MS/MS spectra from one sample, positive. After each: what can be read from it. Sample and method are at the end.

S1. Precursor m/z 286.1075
strong (>30%): 268.096 [C16H14NO3+ (H2O lost)]
medium (5-30%): 184.113 [C13H14N+ (C3H2O4 lost)] 212.108 213.110 268.146 269.099 286.110 [precursor]
weak (<5%): 270.106
Call: [M+H]+ of C16H15NO4, probably Coumarin 343, O=C(O)c1cc2cc3c4c(c2oc1=O)CCCN4CCC3. (p = 0.82). It comes off at 5.6 min.
Chance of each structure for C16H15NO4 [M+H]+: Coumarin 343, O=C(O)c1cc2cc3c4c(c2oc1=O)CCCN4CCC3: 0.82; not listed: 0.18

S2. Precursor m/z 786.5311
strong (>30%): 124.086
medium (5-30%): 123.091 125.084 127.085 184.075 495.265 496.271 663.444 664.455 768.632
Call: Fragments with one fitting formula: 124.086 C6H10N3+, 123.091 C7H11N2+. It comes off at 12.4 min.

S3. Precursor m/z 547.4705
strong (>30%): 547.470 [precursor]
medium (5-30%): 269.249 [C17H33O2+]
weak (<5%): 135.117 [C10H15+] 193.009 237.222 [C16H29O+] 545.457
Call: Best ion formula, uncertain: C33H64NaO4+. This ion alone may not settle the call. (p = 0.56). It comes off at 13.3 min.

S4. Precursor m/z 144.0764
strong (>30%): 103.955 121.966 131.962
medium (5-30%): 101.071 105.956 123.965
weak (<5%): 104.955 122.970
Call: Likely inorganic or metal-containing ion. (p = 0.80). It comes off at 11.5 min.

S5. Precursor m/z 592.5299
strong (>30%): 245.226 [C18H29+] 263.237 [C18H31O+] 295.263 [C19H35O2+]
medium (5-30%): 135.116 [C10H15+] 177.052 179.176 183.137 199.171 264.239 296.266
Call: Tentatively CCCCCC=CCC=CCCCCCCCC(=O)OC(CC=CCCCCCCCC(=O)OC)CCCCCC or a related isomer (C37H66O4, [M+NH4]+). Class: Fatty Acyls. (p = 0.51). It comes off at 11.8 min.
Chance of each structure for C37H66O4 [M+NH4]+: CCCCCC=CCC=CCCCCCCCC(=O)OC(CC=CCCCCCCCC(=O)OC)CCCCCC: 0.24; 8-[(9Z,12Z)-octadeca-9,12-dienoyl]oxynonadec-9-enoic acid, CCCCCC=CCC=CCCCCCCCC(=O)OC(C=CCCCCCCCCC)CCCCCCC(=O)O: 0.05; CCCCCC=CCC=CCCCCCCCC(=O)OC(CCCCCCC=CCCCCCCCC)C(=O)OC: 0.04; not listed: 0.67

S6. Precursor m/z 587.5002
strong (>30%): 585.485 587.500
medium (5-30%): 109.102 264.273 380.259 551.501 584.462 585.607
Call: Best ion formula, uncertain: C36H68NaO4+. It comes off at 12.3 min.

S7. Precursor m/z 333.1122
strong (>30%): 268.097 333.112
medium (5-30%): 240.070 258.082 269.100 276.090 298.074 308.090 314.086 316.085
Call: Likely metal adduct ion. (p = 0.62). It comes off at 5.6 min.

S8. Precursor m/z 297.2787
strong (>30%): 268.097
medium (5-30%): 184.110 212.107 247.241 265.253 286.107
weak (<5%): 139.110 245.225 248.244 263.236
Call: Best ion formula, uncertain: C19H37O2+. Some main peaks are unassigned, so the spectrum may be mixed. It comes off at 5.2 min.

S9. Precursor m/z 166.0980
strong (>30%): 124.087 [C6H10N3+ (C2H2O lost)] 166.100
medium (5-30%): 107.059 122.084 123.089 125.070 125.087 148.087 [C8H10N3+ (H2O lost)]
Call: Likely formula C8H11N3O ([M+H]+, ion C8H12N3O+). (p = 0.83). It comes off at 12.2 min.
Chance of each structure for C8H11N3O [M+H]+: N-(2,4-diaminophenyl)acetamide, CC(=O)Nc1ccc(N)cc1N: 0.06; CC(=O)Nc1ccc(C)c(N)n1 (in silico): 0.05; CC(=O)Nc1nc(N)ccc1C (in silico): 0.04; CC(=O)Nc1cc(C)cc(N)n1 (in silico): 0.04; not listed: 0.81

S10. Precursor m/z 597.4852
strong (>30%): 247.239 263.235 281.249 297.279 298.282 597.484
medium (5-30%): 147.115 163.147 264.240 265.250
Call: No confident match or formula. It comes off at 11.1 min.

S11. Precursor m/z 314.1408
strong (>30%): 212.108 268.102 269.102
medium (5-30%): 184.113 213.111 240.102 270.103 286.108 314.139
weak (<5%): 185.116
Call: Best ion formula, uncertain: C18H20NO4+. A better scan would help confirm this. Some main peaks are unassigned, so the spectrum may be mixed. It comes off at 5.6 min.

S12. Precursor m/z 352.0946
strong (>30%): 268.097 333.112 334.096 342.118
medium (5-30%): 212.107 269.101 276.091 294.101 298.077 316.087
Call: [M+K]+ of C18H19NO4, probably Coumarin 314, CCOC(=O)c1cc2cc3c4c(c2oc1=O)CCCN4CCC3. Some main peaks are unassigned, so the spectrum may be mixed. It comes off at 5.6 min.

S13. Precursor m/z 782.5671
strong (>30%): 184.073 [C5H15NO4P+]
medium (5-30%): 125.000 [C2H6O4P+] 146.980 185.074 780.550 782.568 [precursor]
weak (<5%): 186.077 575.501 [C37H67O4+] 597.475 599.492
Call: Best ion formula, uncertain: C44H81NO8P+. Class: Glycerophospholipids. (p = 0.70). It comes off at 13.6 min.

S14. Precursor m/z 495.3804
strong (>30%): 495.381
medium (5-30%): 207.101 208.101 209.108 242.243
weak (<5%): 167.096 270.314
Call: Composition C31H52NaO3+; not identified further. This ion alone may not settle the call. It comes off at 10.6 min.

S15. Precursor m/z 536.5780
strong (>30%): 536.578 [precursor]
medium (5-30%): 284.295 [C18H38NO+]
weak (<5%): 256.268 265.251 [C18H33O+] 282.279 [C18H36NO+] 285.299 286.307 340.358 [C22H46NO+ (C14H28 lost)] 533.457 534.461
Call: Tentatively N-octadecyloctadecanamide, CCCCCCCCCCCCCCCCCCNC(=O)CCCCCCCCCCCCCCCCC or a related isomer (C36H73NO, [M+H]+). A better scan would help confirm this. (p = 0.52). It comes off at 12.1 min.
Chance of each structure for C36H73NO [M+H]+: N-octadecyloctadecanamide, CCCCCCCCCCCCCCCCCCNC(=O)CCCCCCCCCCCCCCCCC: 0.52; 16-methyl-N-(16-methylheptadecyl)heptadecanamide, CC(C)CCCCCCCCCCCCCCCNC(=O)CCCCCCCCCCCCCCC(C)C: 0.07; not listed: 0.41

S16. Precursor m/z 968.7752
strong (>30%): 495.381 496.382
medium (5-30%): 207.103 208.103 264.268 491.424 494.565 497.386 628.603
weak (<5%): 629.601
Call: Best ion formula, uncertain: C62H104NaO6+. The selected precursor is its M+1 isotope peak. (p = 0.58). It comes off at 10.3 min.

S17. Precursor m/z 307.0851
strong (>30%): 307.087 [precursor]
medium (5-30%): 108.044 [C6H6NO+ (C7H9N3O2S lost)] 120.044 [C7H6NO+ (piece *c1ccc(NC=O)cc1)] 122.069 123.079 [C6H9N3+•] 124.086 [C6H10N3+ (piece *Nc1nc(C)cc(C)n1)] 204.045 [C6H10N3O3S+ (C7H5N lost)] 213.114 [C12H13N4+ (CH2O3S lost)] 241.110
weak (<5%): 184.006 [C7H6NO3S+ (piece *S(=O)(=O)c1ccc(NC=O)cc1)]
Call: [M+H]+ of C13H14N4O3S, probably Cc1cc(C)nc(NS(=O)(=O)c2ccc(NC=O)cc2)n1. Class: Benzene and substituted derivatives. (p = 0.71). It comes off at 3.3 min.
Chance of each structure for C13H14N4O3S [M+H]+: Cc1cc(C)nc(NS(=O)(=O)c2ccc(NC=O)cc2)n1: 0.71; not listed: 0.29

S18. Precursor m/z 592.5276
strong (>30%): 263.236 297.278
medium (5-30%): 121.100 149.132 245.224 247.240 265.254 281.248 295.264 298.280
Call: Fragments with one fitting formula: 149.132 C11H17+. It comes off at 11.0 min.

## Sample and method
Instrument: maXis
Study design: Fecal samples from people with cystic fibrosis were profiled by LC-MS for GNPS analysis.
Run type: standard
Title: CF Fecal study
MassIVE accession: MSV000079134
